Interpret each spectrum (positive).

{"Spectrum": "S1", "PrecursorMz": 627.3386, "ChargeState": "1+", "peak_list": {"591.3182": [9, "C33H43N4O6+ (loss of 2 H2O)"], "502.2542": [37, "C26H36N3O7+"], "485.2473": 5, "484.2455": [25, "C26H34N3O6+"], "466.2325": [25, "C26H32N3O5+"], "378.1762": 8, "377.1708": [100, "C19H25N2O6+"], "360.1658": 5, "359.1605": [27, "C19H23N2O5+"], "345.1452": [5, "C18H21N2O5+"], "344.1711": [4, "C16H26NO7+"], "343.1646": 4, "319.1648": [11, "C17H23N2O4+"], "301.1537": [4, "C17H21N2O3+"], "299.1378": [5, "C17H19N2O3+"], "180.1017": [12, "C10H14NO2+"], "126.0915": [5, "C7H12NO+"], "86.0964": [4, "C5H12N+"]}}
Result: Ion formula probably C33H47N4O8+. Estimated probability 0.63. It comes off at 3.8 min.

{"Spectrum": "S2", "PrecursorMz": 645.3501, "ChargeState": "1+", "peak_list": {"609.3254": 5, "591.3162": [6, "C33H43N4O6+ (loss of 3 H2O)"], "503.2564": 10, "502.2555": [75, "C26H36N3O7+"], "484.2441": [22, "C26H34N3O6+"], "467.2380": 7, "466.2337": [28, "C26H32N3O5+"], "378.1763": 8, "377.1702": [100, "C19H25N2O6+"], "359.1613": [7, "C19H23N2O5+"], "306.8706": 6, "301.1555": [6, "C17H21N2O3+"], "292.1164": 6, "287.1413": 6, "196.0967": [9, "C10H14NO3+"], "180.1019": [8, "C10H14NO2+"], "164.0710": [5, "C9H10NO2+"], "126.0914": [5, "C7H12NO+"]}}
Result: Likely formula C33H48N4O9 ([M+H]+, ion C33H49N4O9+). Estimated probability 0.75. It comes off at 3.8 min.

{"Spectrum": "S3", "PrecursorMz": 412.2365, "ChargeState": "1+", "peak_list": {"288.1220": 29, "279.2321": 29, "277.2160": 25, "265.1539": 23, "235.1443": 27, "178.0583": 17, "177.0548": [100, "C10H9O3+"], "161.1322": [8, "C12H17+"], "147.0438": [43, "C9H7O2+"], "145.0285": [25, "C9H5O2+"], "135.1170": [9, "C10H15+"], "126.0913": 26, "109.1010": [16, "C8H13+"], "99.0806": [8, "C6H11O+"], "95.0854": [24, "C7H11+"], "93.0701": [8, "C7H9+"], "81.0701": [16, "C6H9+"], "55.0546": [10, "C4H7+"]}}
Result: Ion formula probably C18H38NO7S+. A better scan would help confirm this. Estimated probability 0.87. It comes off at 3.8 min.

{"Spectrum": "S4", "PrecursorMz": 472.2440, "ChargeState": "1+", "peak_list": {"472.2434": [6, "C25H34N3O6+ (precursor)"], "348.1641": 3, "347.1603": [31, "C18H23N2O5+"], "346.1492": 2, "304.1733": 3, "303.1698": [31, "C17H23N2O3+"], "181.1053": 5, "180.1019": [100, "C10H14NO2+"], "168.0656": [5, "C8H10NO3+"], "166.0866": 1, "124.0756": [5, "C7H10NO+"]}}
Result: Ion formula probably C25H34N3O6+. Another ion of the same compound would help confirm this. Estimated probability 0.69. It comes off at 3.8 min.

{"Spectrum": "S5", "PrecursorMz": 346.2592, "ChargeState": "1+", "peak_list": {"346.2601": [28, "C18H36NO5+ (precursor)"], "287.1384": 3, "283.1692": 6, "232.1542": [8, "C11H22NO4+"], "211.1325": 3, "196.1336": 3, "180.1017": [7, "C10H14NO2+"], "173.1179": [13, "C9H17O3+"], "160.1331": [9, "C8H18NO2+"], "155.1064": [8, "C9H15O2+"], "142.1224": 3, "139.1115": 3, "121.1012": 3, "121.0652": 3, "109.1011": 3, "99.0805": 3, "95.0855": 3, "60.0448": [100, "C2H6NO+"]}}
Result: Ion formula probably C18H36NO5+. A better scan would help confirm this. Estimated probability 0.88. It comes off at 3.8 min.

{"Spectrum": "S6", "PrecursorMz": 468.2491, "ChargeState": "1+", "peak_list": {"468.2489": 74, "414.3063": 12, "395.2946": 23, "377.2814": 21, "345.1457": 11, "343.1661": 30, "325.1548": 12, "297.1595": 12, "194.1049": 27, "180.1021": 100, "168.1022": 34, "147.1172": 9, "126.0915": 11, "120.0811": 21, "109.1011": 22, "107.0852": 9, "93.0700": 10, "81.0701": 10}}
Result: Formula candidates: C26H34N3O5+ (score 0.84, explains 81%). The first would be C26H33N3O5 as [M+H]+. Assuming C26H34N3O5+: assigned ions: 345.1457 C18H21N2O5+, 343.1661 C19H23N2O4+, 325.1548 C19H21N2O3+, 297.1595 C18H21N2O2+, 180.1021 C10H14NO2+, 168.1022 C9H14NO2+, 147.1172 C11H15+, 126.0915 C7H12NO+, 120.0811 C8H10N+, 109.1011 C8H13+, 107.0852 C8H11+, 93.0700 C7H9+, 81.0701 C6H9+. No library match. It comes off at 3.8 min.

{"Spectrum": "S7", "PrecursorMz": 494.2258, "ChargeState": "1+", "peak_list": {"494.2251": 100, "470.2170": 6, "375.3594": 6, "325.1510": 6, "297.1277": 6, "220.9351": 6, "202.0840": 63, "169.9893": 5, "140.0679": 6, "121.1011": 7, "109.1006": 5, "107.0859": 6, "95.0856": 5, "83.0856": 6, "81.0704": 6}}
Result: By mass alone: 121.1011 C9H13+, 109.1006 C8H13+, 107.0859 C8H11+, 95.0856 C7H11+, 83.0856 C6H11+, 81.0704 C6H9+. Formula: undetermined. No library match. It comes off at 3.8 min.

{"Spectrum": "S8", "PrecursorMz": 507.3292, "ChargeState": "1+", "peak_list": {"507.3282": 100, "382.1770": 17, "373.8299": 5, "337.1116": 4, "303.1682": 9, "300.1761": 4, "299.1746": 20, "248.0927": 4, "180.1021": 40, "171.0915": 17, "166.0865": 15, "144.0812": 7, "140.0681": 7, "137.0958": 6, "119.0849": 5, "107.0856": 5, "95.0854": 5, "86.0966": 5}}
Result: By mass alone: 171.0915 C11H11N2+, 144.0812 C10H10N+, 119.0849 C9H11+, 107.0856 C8H11+, 95.0854 C7H11+, 86.0966 C5H12N+. Formula: undetermined. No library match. It comes off at 3.8 min.

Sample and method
Organism: Rattus norvegicus
Acquired on: maXis
Material: feces
Method: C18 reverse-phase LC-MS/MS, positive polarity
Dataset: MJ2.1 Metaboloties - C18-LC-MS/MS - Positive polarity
Keywords: MJ2.1 metabolites
